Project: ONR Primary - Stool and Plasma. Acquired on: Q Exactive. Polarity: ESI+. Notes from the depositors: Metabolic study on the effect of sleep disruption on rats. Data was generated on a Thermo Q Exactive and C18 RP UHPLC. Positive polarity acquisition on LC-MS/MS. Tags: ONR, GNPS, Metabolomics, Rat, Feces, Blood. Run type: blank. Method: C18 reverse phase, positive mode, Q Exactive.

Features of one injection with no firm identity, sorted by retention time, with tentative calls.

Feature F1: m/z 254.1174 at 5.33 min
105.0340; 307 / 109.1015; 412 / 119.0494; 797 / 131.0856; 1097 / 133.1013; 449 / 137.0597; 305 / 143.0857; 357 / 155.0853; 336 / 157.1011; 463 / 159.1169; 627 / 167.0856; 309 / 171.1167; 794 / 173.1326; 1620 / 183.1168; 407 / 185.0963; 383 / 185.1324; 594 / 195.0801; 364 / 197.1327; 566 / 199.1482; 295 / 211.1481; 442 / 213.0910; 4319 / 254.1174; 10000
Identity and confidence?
Fragments: 213.0910 C14H13O2+, 171.1167 C13H15+, 157.1011 C12H13+, 133.1013 C10H13+, 131.0856 C10H11+, 119.0494 C8H7O+. Best ion formula, uncertain: C16H16NO2+.

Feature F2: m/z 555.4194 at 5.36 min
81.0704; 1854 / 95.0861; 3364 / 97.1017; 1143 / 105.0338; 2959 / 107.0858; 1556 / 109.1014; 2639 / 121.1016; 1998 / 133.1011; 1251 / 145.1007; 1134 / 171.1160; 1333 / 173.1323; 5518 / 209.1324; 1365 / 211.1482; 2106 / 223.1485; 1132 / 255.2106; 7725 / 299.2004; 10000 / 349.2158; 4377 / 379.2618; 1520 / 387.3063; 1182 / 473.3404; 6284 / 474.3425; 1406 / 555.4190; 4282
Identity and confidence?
By mass alone: 173.1323 C13H17+, 109.1014 C8H13+, 95.0861 C7H11+.

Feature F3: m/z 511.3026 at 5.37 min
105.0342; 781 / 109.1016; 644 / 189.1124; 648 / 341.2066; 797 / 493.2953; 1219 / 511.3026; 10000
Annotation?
Best ion formula, uncertain: C29H44NaO6+.

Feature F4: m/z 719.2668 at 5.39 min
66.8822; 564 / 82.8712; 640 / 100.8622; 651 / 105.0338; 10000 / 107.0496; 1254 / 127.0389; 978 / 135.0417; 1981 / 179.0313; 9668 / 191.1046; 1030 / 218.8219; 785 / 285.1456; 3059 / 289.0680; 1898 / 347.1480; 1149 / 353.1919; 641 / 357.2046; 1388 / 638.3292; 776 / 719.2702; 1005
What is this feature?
By mass alone: 127.0389 C6H7O3+, 107.0496 C7H7O+. Candidate ion formulas, none certain: C37H44NaO13+ 0.42.

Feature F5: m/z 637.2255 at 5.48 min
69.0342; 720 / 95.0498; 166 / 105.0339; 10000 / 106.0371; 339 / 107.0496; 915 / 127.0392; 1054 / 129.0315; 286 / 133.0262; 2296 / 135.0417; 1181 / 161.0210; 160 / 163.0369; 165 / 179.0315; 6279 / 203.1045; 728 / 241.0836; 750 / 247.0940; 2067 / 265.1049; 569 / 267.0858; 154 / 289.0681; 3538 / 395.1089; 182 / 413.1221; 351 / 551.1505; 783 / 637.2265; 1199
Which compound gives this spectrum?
By mass alone: 127.0392 C6H7O3+, 107.0496 C7H7O+. Candidate ion formulas, none certain: C32H38NaO12+ 0.39.

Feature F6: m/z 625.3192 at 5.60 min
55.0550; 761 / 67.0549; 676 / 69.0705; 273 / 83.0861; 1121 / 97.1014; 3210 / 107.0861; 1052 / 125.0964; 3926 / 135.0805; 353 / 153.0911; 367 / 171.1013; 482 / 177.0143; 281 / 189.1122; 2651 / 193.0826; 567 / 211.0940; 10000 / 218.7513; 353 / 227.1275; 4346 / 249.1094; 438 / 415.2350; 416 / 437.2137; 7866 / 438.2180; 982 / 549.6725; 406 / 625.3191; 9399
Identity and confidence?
Fragments: 227.1275 C12H19O4+, 211.0940 C9H16NaO4+, 125.0964 C8H13O+, 97.1014 C7H13+. Best ion formula, uncertain: C30H50NaO12+.

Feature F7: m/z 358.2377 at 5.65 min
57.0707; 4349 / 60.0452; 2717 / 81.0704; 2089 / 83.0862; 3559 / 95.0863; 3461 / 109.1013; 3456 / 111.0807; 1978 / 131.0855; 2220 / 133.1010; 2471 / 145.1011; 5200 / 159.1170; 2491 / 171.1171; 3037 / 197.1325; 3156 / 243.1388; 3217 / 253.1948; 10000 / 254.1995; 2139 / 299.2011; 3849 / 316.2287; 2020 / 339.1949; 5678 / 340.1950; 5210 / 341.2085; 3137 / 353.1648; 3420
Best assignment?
Precursor loses C2H2O to 316.2287. By mass alone: 171.1171 C13H15+, 145.1011 C11H13+, 109.1013 C8H13+.

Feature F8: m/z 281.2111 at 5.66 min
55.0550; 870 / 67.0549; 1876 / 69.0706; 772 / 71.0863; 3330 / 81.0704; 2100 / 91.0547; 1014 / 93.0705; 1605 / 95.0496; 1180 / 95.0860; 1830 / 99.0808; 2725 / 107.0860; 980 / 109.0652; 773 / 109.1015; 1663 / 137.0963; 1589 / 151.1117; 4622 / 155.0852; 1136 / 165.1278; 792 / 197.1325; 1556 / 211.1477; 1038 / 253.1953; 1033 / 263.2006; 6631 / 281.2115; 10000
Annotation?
Precursor loses H2O to 263.2006. C17H29O3+; most likely C17H28O3 as [M+H]+. No structure assigned.
Structure candidates for C17H28O3 [M+H]+, most likely first: 5-Pentyl-2-furanoctanoic acid, CCCCCc1ccc(CCCCCCCC(=O)O)o1: 34% | other: 66%

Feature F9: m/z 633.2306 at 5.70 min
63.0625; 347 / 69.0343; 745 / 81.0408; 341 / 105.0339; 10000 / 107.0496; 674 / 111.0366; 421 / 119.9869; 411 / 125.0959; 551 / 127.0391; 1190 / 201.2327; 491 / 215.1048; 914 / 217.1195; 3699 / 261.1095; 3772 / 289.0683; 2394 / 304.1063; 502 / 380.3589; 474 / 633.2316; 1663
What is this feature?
By mass alone: 127.0391 C6H7O3+, 125.0959 C8H13O+, 107.0496 C7H7O+.

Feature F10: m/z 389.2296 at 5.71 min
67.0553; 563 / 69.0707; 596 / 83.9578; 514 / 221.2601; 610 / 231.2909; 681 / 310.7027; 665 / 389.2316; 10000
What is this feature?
Best ion formula, uncertain: C21H34NaO5+. A better scan would help confirm this.

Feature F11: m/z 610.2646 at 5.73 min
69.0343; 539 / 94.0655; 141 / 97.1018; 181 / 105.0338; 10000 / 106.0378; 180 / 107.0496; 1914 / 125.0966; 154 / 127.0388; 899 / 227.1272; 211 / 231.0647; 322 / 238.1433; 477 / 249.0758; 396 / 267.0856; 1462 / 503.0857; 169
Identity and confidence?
By mass alone: 127.0388 C6H7O3+, 107.0496 C7H7O+.

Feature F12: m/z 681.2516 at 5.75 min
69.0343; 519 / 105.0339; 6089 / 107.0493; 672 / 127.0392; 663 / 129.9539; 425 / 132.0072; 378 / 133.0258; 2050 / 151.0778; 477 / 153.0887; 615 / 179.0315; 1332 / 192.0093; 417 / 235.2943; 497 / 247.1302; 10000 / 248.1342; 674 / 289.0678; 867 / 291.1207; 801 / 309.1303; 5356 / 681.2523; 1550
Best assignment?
By mass alone: 127.0392 C6H7O3+, 107.0493 C7H7O+.

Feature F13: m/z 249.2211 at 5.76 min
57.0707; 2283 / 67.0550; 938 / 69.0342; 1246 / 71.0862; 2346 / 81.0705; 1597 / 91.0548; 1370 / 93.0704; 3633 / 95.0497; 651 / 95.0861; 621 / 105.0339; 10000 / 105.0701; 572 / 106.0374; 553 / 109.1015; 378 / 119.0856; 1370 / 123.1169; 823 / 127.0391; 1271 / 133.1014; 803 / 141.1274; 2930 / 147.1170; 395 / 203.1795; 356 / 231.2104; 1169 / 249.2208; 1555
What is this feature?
Precursor loses H2O to 231.2104. Ion formula C17H29O+; adduct and structure open.

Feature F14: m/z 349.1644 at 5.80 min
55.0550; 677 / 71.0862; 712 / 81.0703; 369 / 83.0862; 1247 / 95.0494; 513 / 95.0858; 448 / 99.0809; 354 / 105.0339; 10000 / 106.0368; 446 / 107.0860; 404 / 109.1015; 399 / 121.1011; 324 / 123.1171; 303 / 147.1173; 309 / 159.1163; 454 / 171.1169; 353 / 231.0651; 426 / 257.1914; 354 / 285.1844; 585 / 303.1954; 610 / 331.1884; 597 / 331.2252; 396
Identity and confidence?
C19H25O6+; most likely C19H24O6 as [M+H]+. No structure assigned.
Structure candidates for C19H24O6 [M+H]+, most likely first: 6-hydroxy-12-methyl-2,5-dioxooxacyclododecan-4-yl benzoate, CC1CCCCCC(O)C(=O)C(OC(=O)c2ccccc2)CC(=O)O1: 9% | C=C1CC(OC)(C(OC(=O)c2ccccc2)C(=O)OC)OC(C)C1C: 5% | other: 86%

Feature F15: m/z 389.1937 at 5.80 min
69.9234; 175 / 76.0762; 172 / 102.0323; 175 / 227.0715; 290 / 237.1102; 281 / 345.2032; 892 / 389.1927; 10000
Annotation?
Best ion formula, uncertain: C20H30NaO6+.

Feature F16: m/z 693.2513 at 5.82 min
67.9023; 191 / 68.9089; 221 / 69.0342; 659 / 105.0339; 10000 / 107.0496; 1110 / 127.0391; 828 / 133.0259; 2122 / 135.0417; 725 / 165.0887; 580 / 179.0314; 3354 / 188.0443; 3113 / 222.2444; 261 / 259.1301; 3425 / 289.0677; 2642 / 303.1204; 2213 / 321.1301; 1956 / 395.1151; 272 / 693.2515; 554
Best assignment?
By mass alone: 127.0391 C6H7O3+, 107.0496 C7H7O+.

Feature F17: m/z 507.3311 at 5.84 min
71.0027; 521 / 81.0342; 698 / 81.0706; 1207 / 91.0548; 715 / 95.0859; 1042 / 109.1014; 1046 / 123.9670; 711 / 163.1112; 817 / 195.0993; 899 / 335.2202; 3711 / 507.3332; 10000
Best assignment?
By mass alone: 109.1014 C8H13+, 95.0859 C7H11+, 91.0548 C7H7+. Possible markers: 91.0548 (benzyl or tropylium).

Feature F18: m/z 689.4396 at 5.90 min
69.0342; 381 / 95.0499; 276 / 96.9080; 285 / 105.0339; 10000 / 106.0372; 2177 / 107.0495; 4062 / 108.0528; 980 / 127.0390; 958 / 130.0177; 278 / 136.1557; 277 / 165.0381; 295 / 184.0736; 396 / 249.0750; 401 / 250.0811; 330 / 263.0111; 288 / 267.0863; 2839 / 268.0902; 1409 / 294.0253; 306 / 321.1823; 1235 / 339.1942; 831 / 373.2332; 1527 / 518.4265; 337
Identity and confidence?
By mass alone: 127.0390 C6H7O3+, 107.0495 C7H7O+.

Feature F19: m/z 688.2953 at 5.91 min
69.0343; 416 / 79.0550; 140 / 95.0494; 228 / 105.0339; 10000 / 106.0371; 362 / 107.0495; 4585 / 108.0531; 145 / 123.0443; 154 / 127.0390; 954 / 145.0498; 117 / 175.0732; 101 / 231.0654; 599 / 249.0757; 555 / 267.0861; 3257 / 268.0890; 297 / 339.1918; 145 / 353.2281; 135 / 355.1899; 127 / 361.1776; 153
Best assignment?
By mass alone: 127.0390 C6H7O3+, 107.0495 C7H7O+.

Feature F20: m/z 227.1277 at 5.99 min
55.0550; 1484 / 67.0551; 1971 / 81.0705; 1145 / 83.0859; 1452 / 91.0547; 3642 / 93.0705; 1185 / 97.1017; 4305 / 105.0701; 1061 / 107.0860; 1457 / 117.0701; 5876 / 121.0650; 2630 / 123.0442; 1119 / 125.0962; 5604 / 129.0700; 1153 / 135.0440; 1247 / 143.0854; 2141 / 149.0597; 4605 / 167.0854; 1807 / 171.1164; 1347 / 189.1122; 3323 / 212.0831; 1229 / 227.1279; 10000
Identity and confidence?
Precursor loses C6H10O4 to 81.0705. Best ion formula, uncertain: C12H19O4+. The call may need more than this one scan.

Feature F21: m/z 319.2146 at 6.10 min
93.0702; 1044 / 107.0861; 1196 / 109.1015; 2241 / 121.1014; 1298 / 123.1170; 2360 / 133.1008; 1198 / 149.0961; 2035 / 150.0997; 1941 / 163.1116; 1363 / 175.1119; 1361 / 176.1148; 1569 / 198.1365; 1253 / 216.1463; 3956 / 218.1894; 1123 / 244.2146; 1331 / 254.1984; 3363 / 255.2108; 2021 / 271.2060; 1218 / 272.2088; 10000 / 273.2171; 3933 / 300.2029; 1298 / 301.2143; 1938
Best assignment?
By mass alone: 123.1170 C9H15+, 121.1014 C9H13+, 109.1015 C8H13+.

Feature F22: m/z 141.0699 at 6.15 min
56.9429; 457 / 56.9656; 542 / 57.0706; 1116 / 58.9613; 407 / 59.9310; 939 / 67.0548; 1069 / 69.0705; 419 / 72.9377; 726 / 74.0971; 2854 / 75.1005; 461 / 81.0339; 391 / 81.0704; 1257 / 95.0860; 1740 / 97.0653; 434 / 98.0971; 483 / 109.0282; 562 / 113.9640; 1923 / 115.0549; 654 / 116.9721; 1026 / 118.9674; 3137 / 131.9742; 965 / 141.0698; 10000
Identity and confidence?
Best ion formula, uncertain: C11H9+. Possibly formed in the source.
